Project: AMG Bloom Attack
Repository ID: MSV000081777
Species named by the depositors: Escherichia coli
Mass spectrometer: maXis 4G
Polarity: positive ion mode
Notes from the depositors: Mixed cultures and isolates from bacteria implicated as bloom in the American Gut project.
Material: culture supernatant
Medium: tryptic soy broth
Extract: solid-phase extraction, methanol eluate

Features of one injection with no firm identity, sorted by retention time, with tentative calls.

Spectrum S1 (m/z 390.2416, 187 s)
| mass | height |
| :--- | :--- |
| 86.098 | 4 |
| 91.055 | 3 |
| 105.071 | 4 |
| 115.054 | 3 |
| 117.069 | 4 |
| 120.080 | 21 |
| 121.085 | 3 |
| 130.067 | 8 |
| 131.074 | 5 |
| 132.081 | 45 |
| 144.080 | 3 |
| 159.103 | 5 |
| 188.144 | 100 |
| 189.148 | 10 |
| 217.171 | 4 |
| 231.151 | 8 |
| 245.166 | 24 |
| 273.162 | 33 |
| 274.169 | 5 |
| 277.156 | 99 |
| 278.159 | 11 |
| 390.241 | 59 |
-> Best ion formula, uncertain: C21H32N3O4+.

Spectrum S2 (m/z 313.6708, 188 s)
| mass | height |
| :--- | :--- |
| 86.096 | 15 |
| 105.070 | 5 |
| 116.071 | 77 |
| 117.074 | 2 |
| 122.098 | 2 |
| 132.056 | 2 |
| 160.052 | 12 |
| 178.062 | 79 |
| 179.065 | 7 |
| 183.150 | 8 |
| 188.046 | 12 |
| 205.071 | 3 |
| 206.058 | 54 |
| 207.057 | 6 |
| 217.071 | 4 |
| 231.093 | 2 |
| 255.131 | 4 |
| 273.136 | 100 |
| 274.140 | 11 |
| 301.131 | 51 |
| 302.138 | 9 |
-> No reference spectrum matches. No confident formula. Fragments with one fitting formula: 105.070 C8H9+, 86.096 C5H12N+.

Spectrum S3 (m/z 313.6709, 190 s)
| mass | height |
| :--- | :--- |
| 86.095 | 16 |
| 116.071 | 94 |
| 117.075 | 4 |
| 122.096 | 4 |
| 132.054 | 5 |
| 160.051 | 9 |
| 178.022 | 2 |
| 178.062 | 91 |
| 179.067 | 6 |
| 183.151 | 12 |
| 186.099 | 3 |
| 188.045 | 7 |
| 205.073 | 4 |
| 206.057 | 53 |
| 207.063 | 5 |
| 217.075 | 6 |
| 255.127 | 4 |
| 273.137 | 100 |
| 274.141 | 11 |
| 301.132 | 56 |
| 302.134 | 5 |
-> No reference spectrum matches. No confident formula. Fragments with one fitting formula: 86.095 C5H12N+.

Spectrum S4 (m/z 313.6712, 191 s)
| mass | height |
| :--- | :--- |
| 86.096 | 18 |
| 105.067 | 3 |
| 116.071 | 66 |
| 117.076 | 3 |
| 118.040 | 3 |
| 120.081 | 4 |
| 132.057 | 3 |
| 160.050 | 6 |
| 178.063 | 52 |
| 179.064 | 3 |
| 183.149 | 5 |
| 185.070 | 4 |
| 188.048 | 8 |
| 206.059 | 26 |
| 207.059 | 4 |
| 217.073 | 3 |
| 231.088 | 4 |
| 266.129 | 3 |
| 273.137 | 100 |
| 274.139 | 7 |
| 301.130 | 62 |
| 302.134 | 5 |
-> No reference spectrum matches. No confident formula. Fragments with one fitting formula: 86.096 C5H12N+.

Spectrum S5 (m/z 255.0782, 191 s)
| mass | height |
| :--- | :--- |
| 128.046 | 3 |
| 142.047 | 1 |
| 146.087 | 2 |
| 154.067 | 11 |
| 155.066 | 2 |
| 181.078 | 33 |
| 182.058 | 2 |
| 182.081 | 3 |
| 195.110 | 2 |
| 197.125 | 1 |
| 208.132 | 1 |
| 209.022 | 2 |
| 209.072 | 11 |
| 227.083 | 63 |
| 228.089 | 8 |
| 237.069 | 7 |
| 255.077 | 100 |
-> Ion formula C14H11N2O3+; adduct and structure open. A better scan would help confirm this.

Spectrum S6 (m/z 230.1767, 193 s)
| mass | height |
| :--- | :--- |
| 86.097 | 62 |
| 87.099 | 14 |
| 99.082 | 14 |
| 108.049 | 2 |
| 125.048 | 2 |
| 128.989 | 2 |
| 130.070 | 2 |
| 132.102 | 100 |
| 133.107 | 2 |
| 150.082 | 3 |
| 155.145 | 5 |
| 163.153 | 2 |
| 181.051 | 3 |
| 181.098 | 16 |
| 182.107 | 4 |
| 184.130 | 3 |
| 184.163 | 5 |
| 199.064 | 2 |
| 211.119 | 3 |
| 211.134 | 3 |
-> Ion C12H24NO3+, likely [M+H]+ of C12H23NO3; structure open. Class: Carboxylic acids and derivatives. A better scan would help confirm this.

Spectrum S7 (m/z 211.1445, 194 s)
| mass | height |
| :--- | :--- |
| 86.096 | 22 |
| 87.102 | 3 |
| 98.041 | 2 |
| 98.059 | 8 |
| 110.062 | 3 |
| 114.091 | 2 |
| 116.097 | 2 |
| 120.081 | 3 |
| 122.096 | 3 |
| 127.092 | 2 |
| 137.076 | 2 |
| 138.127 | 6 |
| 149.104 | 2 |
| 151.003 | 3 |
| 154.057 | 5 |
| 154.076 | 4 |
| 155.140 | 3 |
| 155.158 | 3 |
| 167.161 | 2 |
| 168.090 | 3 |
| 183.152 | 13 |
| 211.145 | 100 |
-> [M+H]+ of C11H18N2O2; a weak lead is Cyclo(proline-leucine), CC(C)CC1NC(=O)C2CCCN2C1=O or something close to it. Class: Carboxylic acids and derivatives.
Possible structures for C11H18N2O2 [M+H]+ (probability): Cyclo(proline-leucine), CC(C)CC1NC(=O)C2CCCN2C1=O: 34%; something else: 66%

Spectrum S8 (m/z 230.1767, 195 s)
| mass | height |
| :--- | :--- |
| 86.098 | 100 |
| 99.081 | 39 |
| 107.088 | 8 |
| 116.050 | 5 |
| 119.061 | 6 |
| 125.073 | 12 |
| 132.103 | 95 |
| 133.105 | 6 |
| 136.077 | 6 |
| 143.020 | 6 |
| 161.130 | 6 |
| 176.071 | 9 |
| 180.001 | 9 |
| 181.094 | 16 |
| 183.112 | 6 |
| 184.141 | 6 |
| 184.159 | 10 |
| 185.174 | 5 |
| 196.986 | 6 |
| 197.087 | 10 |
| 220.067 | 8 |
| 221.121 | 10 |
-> Ion formula C12H24NO3+; adduct and structure open. A better scan would help confirm this. Some main peaks are unassigned, so the spectrum may be mixed.

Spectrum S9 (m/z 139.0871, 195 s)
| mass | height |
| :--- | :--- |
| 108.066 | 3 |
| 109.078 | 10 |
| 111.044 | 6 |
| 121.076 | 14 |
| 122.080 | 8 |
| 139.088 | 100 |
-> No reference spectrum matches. No confident formula. Neutral losses: H2O to 121.076.

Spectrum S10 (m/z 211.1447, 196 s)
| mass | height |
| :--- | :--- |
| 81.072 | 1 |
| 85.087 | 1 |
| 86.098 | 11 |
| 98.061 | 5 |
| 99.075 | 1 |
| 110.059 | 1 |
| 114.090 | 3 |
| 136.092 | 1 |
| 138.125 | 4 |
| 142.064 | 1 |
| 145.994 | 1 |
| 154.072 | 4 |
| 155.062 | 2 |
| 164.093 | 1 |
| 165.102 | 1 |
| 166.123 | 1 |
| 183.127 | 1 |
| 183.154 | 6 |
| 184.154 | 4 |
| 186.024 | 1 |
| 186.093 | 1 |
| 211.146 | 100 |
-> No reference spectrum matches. No confident formula. Neutral losses: CH3NO to 166.123, C2H6O to 165.102. Fragments with one fitting formula: 98.061 C5H8NO+, 86.098 C5H12N+.

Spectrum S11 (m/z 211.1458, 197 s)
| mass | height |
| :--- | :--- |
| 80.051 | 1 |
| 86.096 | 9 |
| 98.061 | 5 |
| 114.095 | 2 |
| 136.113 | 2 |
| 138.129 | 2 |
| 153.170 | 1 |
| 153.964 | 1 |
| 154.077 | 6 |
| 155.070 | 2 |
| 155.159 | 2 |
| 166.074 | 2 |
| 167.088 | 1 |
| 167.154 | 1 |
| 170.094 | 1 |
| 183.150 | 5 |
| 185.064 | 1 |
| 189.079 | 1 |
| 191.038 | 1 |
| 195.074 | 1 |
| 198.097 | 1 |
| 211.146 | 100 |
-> [M+H]+ of C11H18N2O2; a weak lead is Cyclo(proline-leucine), CC(C)CC1NC(=O)C2CCCN2C1=O or something close to it. Class: Carboxylic acids and derivatives.
Possible structures for C11H18N2O2 [M+H]+ (probability): Cyclo(proline-leucine), CC(C)CC1NC(=O)C2CCCN2C1=O: 61%; CCCCC1NC(=O)C2CCCN2C1=O: 5%; something else: 34%

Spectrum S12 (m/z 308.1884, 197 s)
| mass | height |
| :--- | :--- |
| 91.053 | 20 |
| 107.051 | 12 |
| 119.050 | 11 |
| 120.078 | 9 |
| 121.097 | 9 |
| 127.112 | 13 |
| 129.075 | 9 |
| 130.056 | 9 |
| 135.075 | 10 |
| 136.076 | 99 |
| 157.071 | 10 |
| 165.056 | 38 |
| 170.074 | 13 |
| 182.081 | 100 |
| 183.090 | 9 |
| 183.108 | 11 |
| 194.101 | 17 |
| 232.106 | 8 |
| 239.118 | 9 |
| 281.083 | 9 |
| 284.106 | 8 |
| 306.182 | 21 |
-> Ion C17H26NO4+, likely [M+H]+ of C17H25NO4; structure open. Class: Carboxylic acids and derivatives.
Possible structures for C17H25NO4 [M+H]+ (probability): Tyr-C8:0, CCCCCCCC(=O)NC(Cc1ccc(O)cc1)C(=O)O: 31%; something else: 69%

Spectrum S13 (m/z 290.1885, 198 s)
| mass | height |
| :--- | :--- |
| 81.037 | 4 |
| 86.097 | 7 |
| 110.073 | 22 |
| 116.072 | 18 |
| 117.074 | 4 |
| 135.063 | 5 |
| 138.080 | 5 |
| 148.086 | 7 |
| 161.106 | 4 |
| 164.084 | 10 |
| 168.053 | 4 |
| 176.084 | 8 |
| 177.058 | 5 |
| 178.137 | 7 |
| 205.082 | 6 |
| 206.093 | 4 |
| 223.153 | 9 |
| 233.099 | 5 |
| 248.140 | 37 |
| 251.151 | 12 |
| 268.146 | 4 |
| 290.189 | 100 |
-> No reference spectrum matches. No confident formula. Neutral losses: C3H6 to 248.140. Fragments with one fitting formula: 86.097 C5H12N+.

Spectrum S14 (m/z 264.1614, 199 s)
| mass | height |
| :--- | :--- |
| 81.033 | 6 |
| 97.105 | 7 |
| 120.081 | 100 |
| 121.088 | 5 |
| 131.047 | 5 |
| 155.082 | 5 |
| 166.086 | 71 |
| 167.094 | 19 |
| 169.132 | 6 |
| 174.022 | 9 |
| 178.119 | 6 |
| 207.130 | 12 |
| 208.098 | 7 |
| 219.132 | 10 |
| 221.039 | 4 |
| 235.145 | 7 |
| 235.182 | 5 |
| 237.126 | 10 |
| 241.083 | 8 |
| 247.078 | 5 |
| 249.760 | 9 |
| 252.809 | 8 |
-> [M+H]+ of C15H21NO3; a weak lead is Phe-C6:0, CCCCCC(=O)NC(Cc1ccccc1)C(=O)O or something close to it. Class: Carboxylic acids and derivatives.
Possible structures for C15H21NO3 [M+H]+ (probability): Phe-C6:0, CCCCCC(=O)NC(Cc1ccccc1)C(=O)O: 43%; 2-(4-methylpentanoylamino)-3-phenylpropanoic acid, CC(C)CCC(=O)NC(Cc1ccccc1)C(=O)O: 10%; something else: 47%

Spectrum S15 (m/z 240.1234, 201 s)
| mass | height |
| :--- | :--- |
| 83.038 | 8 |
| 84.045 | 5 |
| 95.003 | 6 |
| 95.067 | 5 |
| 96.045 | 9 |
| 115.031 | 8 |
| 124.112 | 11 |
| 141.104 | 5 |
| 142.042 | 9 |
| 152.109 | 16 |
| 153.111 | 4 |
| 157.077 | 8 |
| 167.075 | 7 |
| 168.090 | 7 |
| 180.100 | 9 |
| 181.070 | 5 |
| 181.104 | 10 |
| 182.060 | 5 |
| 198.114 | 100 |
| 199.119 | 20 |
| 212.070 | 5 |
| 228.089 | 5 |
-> Best ion formula, uncertain: C12H18NO4+.
Possible structures for C12H17NO4 [M+H]+ (probability): N-[1-(4-methoxy-6-oxopyran-2-yl)-2-methylpropyl]acetamide, COc1cc(C(NC(C)=O)C(C)C)oc(=O)c1: 14%; (5-amino-2,3-diethoxyphenyl) acetate, CCOc1cc(N)cc(OC(C)=O)c1OCC: 4%; something else: 82%

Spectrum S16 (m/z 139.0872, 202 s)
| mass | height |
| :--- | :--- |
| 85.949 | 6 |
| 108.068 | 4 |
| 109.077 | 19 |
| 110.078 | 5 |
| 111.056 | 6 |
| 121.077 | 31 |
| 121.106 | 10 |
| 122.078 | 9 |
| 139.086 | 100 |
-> Best ion formula, uncertain: C7H11N2O+. A better scan would help confirm this.

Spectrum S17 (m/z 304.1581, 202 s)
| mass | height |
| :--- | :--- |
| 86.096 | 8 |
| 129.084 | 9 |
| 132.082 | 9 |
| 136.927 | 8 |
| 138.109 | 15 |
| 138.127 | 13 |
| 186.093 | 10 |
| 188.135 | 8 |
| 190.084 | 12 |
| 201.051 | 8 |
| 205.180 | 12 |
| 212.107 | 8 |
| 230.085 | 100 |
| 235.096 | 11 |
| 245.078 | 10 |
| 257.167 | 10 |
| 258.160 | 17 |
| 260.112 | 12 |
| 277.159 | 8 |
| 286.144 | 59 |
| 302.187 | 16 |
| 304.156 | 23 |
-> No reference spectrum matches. Candidate ion formulas, none certain: C14H26NO4S+, score 0.43. Fragments with one fitting formula: 86.096 C5H12N+.

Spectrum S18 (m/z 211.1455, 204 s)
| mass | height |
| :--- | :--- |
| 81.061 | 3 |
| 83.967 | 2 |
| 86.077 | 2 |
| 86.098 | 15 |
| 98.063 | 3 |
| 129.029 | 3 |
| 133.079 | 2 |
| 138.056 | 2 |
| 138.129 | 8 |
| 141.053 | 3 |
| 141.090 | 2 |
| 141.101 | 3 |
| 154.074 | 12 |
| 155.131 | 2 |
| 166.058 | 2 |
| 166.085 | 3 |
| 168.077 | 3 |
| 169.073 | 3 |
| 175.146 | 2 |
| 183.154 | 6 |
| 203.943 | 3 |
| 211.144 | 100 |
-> Best ion formula, uncertain: C11H19N2O2+.

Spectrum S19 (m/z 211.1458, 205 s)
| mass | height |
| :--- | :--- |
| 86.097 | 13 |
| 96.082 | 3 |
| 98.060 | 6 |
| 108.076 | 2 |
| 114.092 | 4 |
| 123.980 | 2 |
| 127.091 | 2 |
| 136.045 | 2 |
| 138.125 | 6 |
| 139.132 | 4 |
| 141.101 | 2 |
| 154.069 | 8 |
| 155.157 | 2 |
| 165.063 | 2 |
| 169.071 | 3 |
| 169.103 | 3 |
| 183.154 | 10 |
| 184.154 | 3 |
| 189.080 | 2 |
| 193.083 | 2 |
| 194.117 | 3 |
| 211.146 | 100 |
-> [M+H]+ of C11H18N2O2; a weak lead is Cyclo(proline-leucine), CC(C)CC1NC(=O)C2CCCN2C1=O or something close to it.

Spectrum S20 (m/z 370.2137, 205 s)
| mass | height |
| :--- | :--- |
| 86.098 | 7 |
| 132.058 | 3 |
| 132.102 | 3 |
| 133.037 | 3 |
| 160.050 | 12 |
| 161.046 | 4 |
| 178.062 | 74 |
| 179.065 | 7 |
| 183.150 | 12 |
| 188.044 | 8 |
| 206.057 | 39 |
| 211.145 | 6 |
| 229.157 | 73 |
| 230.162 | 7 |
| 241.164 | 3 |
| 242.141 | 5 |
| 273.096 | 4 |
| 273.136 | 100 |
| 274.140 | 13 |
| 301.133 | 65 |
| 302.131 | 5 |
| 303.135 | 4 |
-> Best ion formula, uncertain: C21H28N3O3+. This ion alone may not settle the call.

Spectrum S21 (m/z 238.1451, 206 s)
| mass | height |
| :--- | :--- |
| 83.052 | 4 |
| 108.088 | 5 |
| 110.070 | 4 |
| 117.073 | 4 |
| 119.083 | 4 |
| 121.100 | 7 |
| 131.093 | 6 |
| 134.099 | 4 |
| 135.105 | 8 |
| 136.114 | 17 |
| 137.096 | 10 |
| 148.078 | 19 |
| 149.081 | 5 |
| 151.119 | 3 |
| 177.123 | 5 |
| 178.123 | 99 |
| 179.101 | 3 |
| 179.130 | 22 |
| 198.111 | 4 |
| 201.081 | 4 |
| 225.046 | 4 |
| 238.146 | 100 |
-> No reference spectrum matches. Candidate ion formulas, none certain: C13H20NO3+, score 0.41. Neutral losses: C2H4O2 to 178.123.

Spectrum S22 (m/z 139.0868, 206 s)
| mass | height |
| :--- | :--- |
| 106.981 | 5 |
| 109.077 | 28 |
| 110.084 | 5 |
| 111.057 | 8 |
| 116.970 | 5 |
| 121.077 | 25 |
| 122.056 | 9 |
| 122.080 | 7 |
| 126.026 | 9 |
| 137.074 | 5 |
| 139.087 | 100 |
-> Best ion formula, uncertain: C7H11N2O+.
Possible structures for C7H11N2O [M]+ (probability): 2,3-dihydro-1H-pyrazolo[1,2-a]pyrazol-4-ium-6-ylmethanol, OCc1cn2[n+](c1)CCC2: 20%; something else: 80%
